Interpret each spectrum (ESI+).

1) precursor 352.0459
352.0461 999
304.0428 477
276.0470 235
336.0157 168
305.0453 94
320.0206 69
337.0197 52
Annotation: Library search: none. Formula candidates: C19H14NO2S2+ (90% of fragment height). Top candidate: [M+H]+ of C19H13NO2S2. Under C19H14NO2S2+: peaks explained: 336.0157 C18H10NO2S2+, 320.0206 C18H10NOS2+, 304.0428 C18H10NO2S+, 276.0470 C17H10NOS+. Mass differences fit CH4O to 320.0206, CH4S to 304.0428. Eluted at 646 s.

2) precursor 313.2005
125.0593 999 C7H9O2+
223.1684 563 C14H23O2+
97.0646 254 C6H9O+
113.0592 130 C6H9O2+
224.1721 80
126.0620 79
173.0827 57
172.0760 43
81.0702 42 C6H9+
Annotation: C17H29O5+; most likely C17H28O5 as [M+H]+. No structure assigned. Confidence 0.73. Eluted at 664 s.

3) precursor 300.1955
298.2161 999
300.1953 885 C19H26NO2+ precursor
173.0829 707 C11H11NO+•
198.0906 200 C13H12NO+
172.0756 190 C11H10NO+
174.0872 177
184.0748 149 C12H10NO+
186.0907 136 C12H12NO+
159.0669 132 C10H9NO+•
144.0799 107 C10H10N+
212.1072 86 C14H14NO+
130.0645 76 C9H8N+
160.0736 59
200.1066 54 C13H14NO+
187.0961 51
199.0964 49
185.0795 38
176.0702 36
226.1233 36
118.0651 36
158.0594 35
Annotation: C19H26NO2+; most likely C19H25NO2 as [M+H]+. No structure assigned. Likely class: Quinolines and derivatives. Confidence 0.99. Eluted at 674 s.
Structure candidates for C19H25NO2 [M+H]+, most likely first: 1-hydroxy-3-methyl-2-[(E)-non-2-enyl]quinolin-4-one, CCCCCCC=CCc1c(C)c(=O)c2ccccc2n1O: 0.30; something else: 0.70

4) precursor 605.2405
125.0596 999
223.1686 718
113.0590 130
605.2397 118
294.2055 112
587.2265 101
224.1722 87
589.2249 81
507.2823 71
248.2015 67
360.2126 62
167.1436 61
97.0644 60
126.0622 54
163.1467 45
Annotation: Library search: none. No formula scored well. Small ions: 167.1436 C11H19O+, 125.0596 C7H9O2+. Eluted at 676 s.

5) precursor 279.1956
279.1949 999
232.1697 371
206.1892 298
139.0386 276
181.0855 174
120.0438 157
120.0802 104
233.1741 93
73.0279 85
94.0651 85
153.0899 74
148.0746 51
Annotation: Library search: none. No formula scored well. Small ions: 139.0386 C7H7O3+, 73.0279 C3H5O2+. Eluted at 690 s.

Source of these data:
Species: Burkholderia
Mass spectrometer: impact
Extract: solid-phase extraction
Medium: LB
Time: 24 h
Strain: Burkholderia multivorans CF-1
Project: Burkholderia trimethoprim LB
Accession: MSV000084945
